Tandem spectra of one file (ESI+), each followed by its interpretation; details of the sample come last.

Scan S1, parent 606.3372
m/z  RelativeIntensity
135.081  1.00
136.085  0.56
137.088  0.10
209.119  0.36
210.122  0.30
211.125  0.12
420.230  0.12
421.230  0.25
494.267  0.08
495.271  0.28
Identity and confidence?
Best ion formula, uncertain: C36H46NO7+. What was isolated is the M+2 isotope of that ion. RT = 4.3 min

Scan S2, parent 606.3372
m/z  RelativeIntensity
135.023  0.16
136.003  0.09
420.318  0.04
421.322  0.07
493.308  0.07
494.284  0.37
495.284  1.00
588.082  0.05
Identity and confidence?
Best ion formula, uncertain: C36H46NO7+. What was isolated is the M+2 isotope of that ion. RT = 4.3 min

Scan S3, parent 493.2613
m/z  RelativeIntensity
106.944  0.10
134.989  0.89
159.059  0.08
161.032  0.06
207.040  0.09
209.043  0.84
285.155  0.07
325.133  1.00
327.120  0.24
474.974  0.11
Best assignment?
The ion is C30H37O6+. This scan alone may not settle the call. Much of the strong signal is not assigned to this ion. RT = 4.3 min

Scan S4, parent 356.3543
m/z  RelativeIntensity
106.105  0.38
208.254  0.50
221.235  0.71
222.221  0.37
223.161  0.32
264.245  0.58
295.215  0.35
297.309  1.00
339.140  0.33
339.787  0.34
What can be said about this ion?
Best ion formula, uncertain: C22H46NO2+. Much of the strong signal is not assigned to this ion. RT = 4.4 min

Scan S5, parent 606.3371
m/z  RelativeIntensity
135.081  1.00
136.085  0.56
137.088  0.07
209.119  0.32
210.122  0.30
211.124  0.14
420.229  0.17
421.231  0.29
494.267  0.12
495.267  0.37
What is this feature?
Best ion formula, uncertain: C36H46NO7+. What was isolated is the M+2 isotope of that ion. RT = 4.4 min

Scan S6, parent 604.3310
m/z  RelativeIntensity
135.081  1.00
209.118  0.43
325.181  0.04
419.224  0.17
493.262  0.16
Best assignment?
Likely CC(C)(c1ccc(O)cc1)c1ccc(OCC(O)COc2ccc(C(C)(C)c3ccc(OCC(O)CO)cc3)cc2)cc1 (C36H42O7, [M+NH4]+). Likely class: Benzene and substituted derivatives. RT = 4.5 min.
Structure candidates for C36H42O7 [M+NH4]+, most likely first: 0.75 CC(C)(c1ccc(O)cc1)c1ccc(OCC(O)COc2ccc(C(C)(C)c3ccc(OCC(O)CO)cc3)cc2)cc1; 0.04 CC(C)(c1ccc(OCC(O)CO)cc1)c1ccc(Oc2ccc(C(C)(C)c3ccc(OCC(O)CO)cc3)cc2)cc1; 0.21 not listed
Peaks: 493.262 C30H37O6+; 419.224 C27H31O4+; 325.181 C21H25O3+; 209.118 C12H17O3+ (*C(C)(C)c1ccc(OCC(O)CO)cc1); 135.081 C9H11O+ (*C(C)(C)c1ccc(O)cc1)

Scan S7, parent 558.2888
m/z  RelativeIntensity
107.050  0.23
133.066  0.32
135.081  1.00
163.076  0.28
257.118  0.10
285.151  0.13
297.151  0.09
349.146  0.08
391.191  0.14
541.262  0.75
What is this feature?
Likely formula C34H36O6 ([M+NH4]+, ion C34H40NO6+). RT = 4.5 min.
Peaks: 541.262 C34H37O6+ loss of NH3; 349.146 C22H21O4+; 297.151 C19H21O3+; 285.151 C18H21O3+; 257.118 C16H17O3+; 163.076 C10H11O2+; 135.081 C9H11O+; 133.066 C9H9O+; 107.050 C7H7O+

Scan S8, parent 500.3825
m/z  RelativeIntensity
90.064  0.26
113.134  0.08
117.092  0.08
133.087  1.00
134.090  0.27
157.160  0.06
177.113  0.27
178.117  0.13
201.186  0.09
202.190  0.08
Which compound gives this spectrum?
Likely formula C24H50O9 ([M+NH4]+, ion C24H54NO9+). This scan alone may not settle the call. RT = 4.6 min.
Structure candidates for C24H50O9 [M+NH4]+, most likely first: 0.42 CCCCCCCCOCCOCCOCCOCCOCCOCCOCCOCCO; 0.08 CCCCC(CC)COCCOCCOCCOCCOCCOCCOCCOCCO; 0.50 not listed
Peaks: 201.186 C12H25O2+; 177.113 C8H17O4+; 157.160 C10H21O+; 133.087 C6H13O3+; 117.092 C6H13O2+; 113.134 C8H17+

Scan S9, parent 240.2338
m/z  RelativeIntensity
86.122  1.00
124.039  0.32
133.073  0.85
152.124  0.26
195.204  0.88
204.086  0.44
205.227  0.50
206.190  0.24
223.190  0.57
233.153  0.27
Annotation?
Best ion formula, uncertain: C15H30NO+. This scan alone may not settle the call. Much of the strong signal is not assigned to this ion. RT = 4.7 min

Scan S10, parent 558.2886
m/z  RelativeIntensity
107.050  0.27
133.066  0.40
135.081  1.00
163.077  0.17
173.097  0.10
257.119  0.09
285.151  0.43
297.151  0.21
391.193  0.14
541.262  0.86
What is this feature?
Likely formula C34H36O6 ([M+NH4]+, ion C34H40NO6+). RT = 4.7 min.
Peaks: 541.262 C34H37O6+ loss of NH3; 391.193 C25H27O4+; 297.151 C19H21O3+; 285.151 C18H21O3+; 257.119 C16H17O3+; 173.097 C12H13O+; 163.077 C10H11O2+; 135.081 C9H11O+; 133.066 C9H9O+; 107.050 C7H7O+

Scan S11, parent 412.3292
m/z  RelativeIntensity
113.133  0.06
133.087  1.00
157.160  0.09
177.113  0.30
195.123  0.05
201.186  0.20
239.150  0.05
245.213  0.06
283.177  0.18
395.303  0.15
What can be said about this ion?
Tentatively CCCCCCCCOCCOCCOCCOCCOCCOCCO (C20H42O7, [M+NH4]+). RT = 4.7 min.
Structure candidates for C20H42O7 [M+NH4]+, most likely first: 0.54 CCCCCCCCOCCOCCOCCOCCOCCOCCO; 0.46 not listed
Peaks: 395.303 C20H43O7+ loss of NH3; 283.177 C12H27O7+; 239.150 C10H23O6+; 201.186 C12H25O2+; 195.123 C8H19O5+; 177.113 C8H17O4+; 157.160 C10H21O+; 133.087 C6H13O3+; 113.133 C8H17+

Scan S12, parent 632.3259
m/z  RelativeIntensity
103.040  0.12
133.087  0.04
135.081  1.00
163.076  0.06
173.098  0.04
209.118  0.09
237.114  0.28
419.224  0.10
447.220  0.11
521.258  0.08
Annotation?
Low-mass fragments fit 135.081 C9H11O+, 103.040 C4H7O3+. Candidate ion formulas, none certain: C37H46NO8+, score 0.46. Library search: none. RT = 4.7 min

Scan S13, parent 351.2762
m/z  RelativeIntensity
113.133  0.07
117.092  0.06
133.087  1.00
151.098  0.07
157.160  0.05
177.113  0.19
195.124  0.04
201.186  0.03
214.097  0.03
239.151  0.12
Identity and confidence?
Tentatively 3,6,9,12,15-Pentaoxatricosan-1-ol, CCCCCCCCOCCOCCOCCOCCOCCO (C18H38O6, [M+H]+). RT = 4.8 min.
Structure candidates for C18H38O6 [M+H]+, most likely first: 0.70 3,6,9,12,15-Pentaoxatricosan-1-ol, CCCCCCCCOCCOCCOCCOCCOCCO; 0.30 not listed
Peaks: 239.151 C10H23O6+; 195.124 C8H19O5+; 177.113 C8H17O4+; 157.160 C10H21O+; 151.098 C6H15O4+; 133.087 C6H13O3+; 117.092 C6H13O2+; 113.133 C8H17+

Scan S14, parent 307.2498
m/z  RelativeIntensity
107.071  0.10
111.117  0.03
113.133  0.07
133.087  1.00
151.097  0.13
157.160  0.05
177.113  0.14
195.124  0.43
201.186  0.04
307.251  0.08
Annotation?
Likely CCCCCCCCOCCOCCOCCOCCO (C16H34O5, [M+H]+). RT = 4.9 min.
Structure candidates for C16H34O5 [M+H]+, most likely first: 0.82 CCCCCCCCOCCOCCOCCOCCO; 0.18 not listed
Peaks: 307.251 C16H35O5+ (precursor); 201.186 C12H25O2+ (*CCOCCOCCCCCCCC); 195.124 C8H19O5+ (*OCCOCCOCCOCCO); 177.113 C8H17O4+ (*CCOCCOCCOCCO); 157.160 C10H21O+ (*CCOCCCCCCCC); 151.097 C6H15O4+ (*OCCOCCOCCO); 133.087 C6H13O3+ (*CCOCCOCCO); 113.133 C8H17+ (*CCCCCCCC); 107.071 C4H11O3+ (*OCCOCCO)

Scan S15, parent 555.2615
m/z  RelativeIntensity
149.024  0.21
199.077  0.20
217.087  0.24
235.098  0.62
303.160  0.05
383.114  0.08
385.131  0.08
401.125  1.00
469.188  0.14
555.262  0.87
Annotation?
Candidate ion formulas, none certain: C31H39O9+, score 0.89. If C31H39O9+: fragments: 469.188 C26H29O8+, 401.125 C21H21O8+, 385.131 C21H21O7+, 383.114 C21H19O7+, 303.160 C18H23O4+, 235.098 C13H15O4+, 217.087 C13H13O3+, 199.077 C13H11O2+, 149.024 C8H5O3+. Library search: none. RT = 5.0 min

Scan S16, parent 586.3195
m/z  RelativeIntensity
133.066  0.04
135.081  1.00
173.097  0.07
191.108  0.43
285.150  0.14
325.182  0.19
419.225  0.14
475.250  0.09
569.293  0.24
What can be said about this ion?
Tentatively CC(C)(c1ccc(O)cc1)c1ccc(OCC(O)COc2ccc(C(C)(C)c3ccc(OCC4CO4)cc3)cc2)cc1 (C36H40O6, [M+NH4]+). RT = 5.2 min.
Structure candidates for C36H40O6 [M+NH4]+, most likely first: 0.57 CC(C)(c1ccc(O)cc1)c1ccc(OCC(O)COc2ccc(C(C)(C)c3ccc(OCC4CO4)cc3)cc2)cc1; 0.12 CC1(C)c2ccc(cc2)OCC(O)COc2ccc(cc2)C(C)(C)c2ccc(cc2)OCC(O)COc2ccc1cc2; 0.31 not listed
Peaks: 569.293 C36H41O6+ loss of NH3; 475.250 C30H35O5+; 419.225 C27H31O4+; 325.182 C21H25O3+; 285.150 C18H21O3+; 191.108 C12H15O2+; 173.097 C12H13O+; 135.081 C9H11O+

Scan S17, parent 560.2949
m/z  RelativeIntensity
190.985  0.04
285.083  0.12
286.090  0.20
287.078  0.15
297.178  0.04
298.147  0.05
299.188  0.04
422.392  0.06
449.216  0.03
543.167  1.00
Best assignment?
Best ion formula, uncertain: C34H40NO6+. What was isolated is the M+2 isotope of that ion. RT = 5.2 min

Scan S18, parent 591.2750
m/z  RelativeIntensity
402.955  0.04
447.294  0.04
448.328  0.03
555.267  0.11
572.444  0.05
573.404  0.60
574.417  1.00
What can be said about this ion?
The ion is C36H40NaO6+. This ion alone may not settle the call. Much of the strong signal is not assigned to this ion. RT = 5.2 min

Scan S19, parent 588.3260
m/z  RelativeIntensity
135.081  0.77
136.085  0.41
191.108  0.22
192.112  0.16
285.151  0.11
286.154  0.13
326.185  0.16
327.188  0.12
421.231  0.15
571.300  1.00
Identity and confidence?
Best ion formula, uncertain: C36H44NO6+. What was isolated is the M+2 isotope of that ion. RT = 5.3 min

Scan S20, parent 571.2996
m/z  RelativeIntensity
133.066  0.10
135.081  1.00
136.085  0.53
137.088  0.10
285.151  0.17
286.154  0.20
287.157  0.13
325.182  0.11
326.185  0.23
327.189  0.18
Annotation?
Best ion formula, uncertain: C36H41O6+. What was isolated is the M+2 isotope of that ion. RT = 5.4 min

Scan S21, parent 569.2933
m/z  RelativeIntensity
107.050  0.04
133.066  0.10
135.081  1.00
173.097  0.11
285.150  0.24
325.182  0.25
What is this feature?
[M+H]+ of C36H40O6; a weak lead is CC(C)(c1ccc(O)cc1)c1ccc(OCC(O)COc2ccc(C(C)(C)c3ccc(OCC4CO4)cc3)cc2)cc1 or something close to it. RT = 5.4 min.
Structure candidates for C36H40O6 [M+H]+, most likely first: 0.30 CC1(C)c2ccc(cc2)OCC(O)COc2ccc(cc2)C(C)(C)c2ccc(cc2)OCC(O)COc2ccc1cc2; 0.25 CC(C)(c1ccc(O)cc1)c1ccc(OCC(O)COc2ccc(C(C)(C)c3ccc(OCC4CO4)cc3)cc2)cc1; 0.45 not listed
Peaks: 325.182 C21H25O3+; 285.150 C18H21O3+; 173.097 C12H13O+; 135.081 C9H11O+; 133.066 C9H9O+; 107.050 C7H7O+

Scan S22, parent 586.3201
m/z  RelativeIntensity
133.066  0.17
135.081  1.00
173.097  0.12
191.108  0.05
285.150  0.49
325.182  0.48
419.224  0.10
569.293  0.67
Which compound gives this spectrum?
[M+NH4]+ of C36H40O6; a weak lead is CC(C)(c1ccc(O)cc1)c1ccc(OCC(O)COc2ccc(C(C)(C)c3ccc(OCC4CO4)cc3)cc2)cc1 or something close to it. RT = 5.5 min.
Structure candidates for C36H40O6 [M+NH4]+, most likely first: 0.39 CC(C)(c1ccc(O)cc1)c1ccc(OCC(O)COc2ccc(C(C)(C)c3ccc(OCC4CO4)cc3)cc2)cc1; 0.32 CC1(C)c2ccc(cc2)OCC(O)COc2ccc(cc2)C(C)(C)c2ccc(cc2)OCC(O)COc2ccc1cc2; 0.29 not listed
Peaks: 569.293 C36H41O6+ loss of NH3; 419.224 C27H31O4+; 325.182 C21H25O3+; 285.150 C18H21O3+; 191.108 C12H15O2+; 173.097 C12H13O+; 135.081 C9H11O+; 133.066 C9H9O+

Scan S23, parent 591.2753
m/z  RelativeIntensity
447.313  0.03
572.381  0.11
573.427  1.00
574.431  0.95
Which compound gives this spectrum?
Best ion formula, uncertain: C36H40NaO6+. This ion alone may not settle the call. Much of the strong signal is not assigned to this ion. RT = 5.5 min

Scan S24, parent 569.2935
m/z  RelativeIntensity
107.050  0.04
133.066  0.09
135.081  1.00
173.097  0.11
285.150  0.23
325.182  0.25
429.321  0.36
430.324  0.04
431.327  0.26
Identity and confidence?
[M+H]+ of C36H40O6; a weak lead is CC(C)(c1ccc(O)cc1)c1ccc(OCC(O)COc2ccc(C(C)(C)c3ccc(OCC4CO4)cc3)cc2)cc1 or something close to it. RT = 5.6 min.
Structure candidates for C36H40O6 [M+H]+, most likely first: 0.30 CC1(C)c2ccc(cc2)OCC(O)COc2ccc(cc2)C(C)(C)c2ccc(cc2)OCC(O)COc2ccc1cc2; 0.25 CC(C)(c1ccc(O)cc1)c1ccc(OCC(O)COc2ccc(C(C)(C)c3ccc(OCC4CO4)cc3)cc2)cc1; 0.45 not listed
Peaks: 325.182 C21H25O3+; 285.150 C18H21O3+; 173.097 C12H13O+; 135.081 C9H11O+; 133.066 C9H9O+

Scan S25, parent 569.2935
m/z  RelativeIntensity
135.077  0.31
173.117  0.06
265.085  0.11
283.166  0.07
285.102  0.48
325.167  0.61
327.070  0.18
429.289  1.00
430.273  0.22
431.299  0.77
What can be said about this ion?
Best ion formula, uncertain: C36H41O6+. This scan alone may not settle the call. Much of the strong signal is not assigned to this ion. RT = 5.6 min

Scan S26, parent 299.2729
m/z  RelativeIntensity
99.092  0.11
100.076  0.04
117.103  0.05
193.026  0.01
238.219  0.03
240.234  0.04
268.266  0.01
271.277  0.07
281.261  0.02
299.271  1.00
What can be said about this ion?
Low-mass fragments fit 99.092 C5H11N2+. No formula scored well. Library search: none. RT = 5.7 min

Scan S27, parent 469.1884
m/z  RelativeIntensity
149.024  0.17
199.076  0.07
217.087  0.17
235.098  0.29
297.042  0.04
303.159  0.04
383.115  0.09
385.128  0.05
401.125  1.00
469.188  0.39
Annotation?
Likely formula C26H28O8 ([M+H]+, ion C26H29O8+). RT = 5.8 min.
Structure candidates for C26H28O8 [M+H]+, most likely first: 0.27 CC1(C)COC(=O)c2ccc(cc2)C(=O)OCC(C)(C)COC(=O)c2ccc(cc2)C(=O)OC1; 0.18 CC1(C)COC(=O)c2cccc(c2)C(=O)OCC(C)(C)COC(=O)c2cccc(c2)C(=O)OC1; 0.11 CC1(C)COC(=O)c2ccccc2C(=O)OCC(C)(C)COC(=O)c2ccccc2C(=O)OC1; 0.09 O=C1OCCCCCOC(=O)c2ccc(cc2)C(=O)OCCCCCOC(=O)c2ccc1cc2; 0.35 not listed
Peaks: 469.188 C26H29O8+ (precursor); 401.125 C21H21O8+ loss of C5H8; 383.115 C21H19O7+ loss of C5H10O; 235.098 C13H15O4+; 217.087 C13H13O3+; 199.076 C13H11O2+; 149.024 C8H5O3+

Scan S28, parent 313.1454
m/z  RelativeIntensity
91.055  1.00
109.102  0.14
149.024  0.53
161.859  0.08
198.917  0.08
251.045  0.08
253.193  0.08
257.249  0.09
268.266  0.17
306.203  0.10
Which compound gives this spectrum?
[M+H]+ of C19H20O4; a weak lead is Benzyl butyl phthalate, CCCCOC(=O)c1ccccc1C(=O)OCc1ccccc1 or something close to it. This scan alone may not settle the call. RT = 5.8 min.
Structure candidates for C19H20O4 [M+H]+, most likely first: 0.31 Benzyl butyl phthalate, CCCCOC(=O)c1ccccc1C(=O)OCc1ccccc1; 0.69 not listed
Peaks: 149.024 C8H5O3+; 109.102 C8H13+; 91.055 C7H7+

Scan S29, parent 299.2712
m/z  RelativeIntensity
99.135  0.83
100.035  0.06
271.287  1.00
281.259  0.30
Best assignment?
The ion is C17H35N2O2+. This scan alone may not settle the call. Much of the strong signal is not assigned to this ion. RT = 5.8 min

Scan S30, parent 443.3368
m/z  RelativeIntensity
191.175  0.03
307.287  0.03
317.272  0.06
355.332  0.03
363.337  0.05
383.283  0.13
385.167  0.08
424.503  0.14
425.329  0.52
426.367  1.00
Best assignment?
Best ion formula, uncertain: C23H48NaO6+. This ion alone may not settle the call. RT = 6.2 min

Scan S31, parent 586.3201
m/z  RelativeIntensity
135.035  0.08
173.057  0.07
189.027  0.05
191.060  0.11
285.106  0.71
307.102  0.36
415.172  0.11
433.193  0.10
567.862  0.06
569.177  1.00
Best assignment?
The ion is C36H44NO6+. This scan alone may not settle the call. Much of the strong signal is not assigned to this ion. RT = 6.3 min

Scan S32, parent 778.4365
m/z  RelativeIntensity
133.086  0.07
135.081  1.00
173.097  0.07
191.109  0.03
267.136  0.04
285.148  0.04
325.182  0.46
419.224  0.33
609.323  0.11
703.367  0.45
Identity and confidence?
Best ion formula, uncertain: C48H60NO8+. RT = 6.3 min.
Peaks: 703.367 C45H51O7+ loss of C3H9NO; 609.323 C39H45O6+; 419.224 C27H31O4+; 325.182 C21H25O3+; 173.097 C12H13O+; 135.081 C9H11O+

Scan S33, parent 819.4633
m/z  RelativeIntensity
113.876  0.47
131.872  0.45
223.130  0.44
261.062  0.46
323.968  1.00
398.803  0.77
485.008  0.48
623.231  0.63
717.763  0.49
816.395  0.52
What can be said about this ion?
Best ion formula, uncertain: C50H63N2O8+. This ion alone may not settle the call. RT = 6.3 min

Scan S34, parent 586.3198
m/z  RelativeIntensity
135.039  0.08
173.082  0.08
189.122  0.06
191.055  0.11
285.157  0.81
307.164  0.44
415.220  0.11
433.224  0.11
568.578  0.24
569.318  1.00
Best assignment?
The ion is C36H44NO6+. This scan alone may not settle the call. RT = 6.5 min

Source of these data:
Organism or sample type: Homo sapiens
Mass spectrometer: LTQ Orbitrap Velos
Time: 48 h
Strain: HEK293T
Treatment: viral protein NSP7 plasmid
Material: cells
Data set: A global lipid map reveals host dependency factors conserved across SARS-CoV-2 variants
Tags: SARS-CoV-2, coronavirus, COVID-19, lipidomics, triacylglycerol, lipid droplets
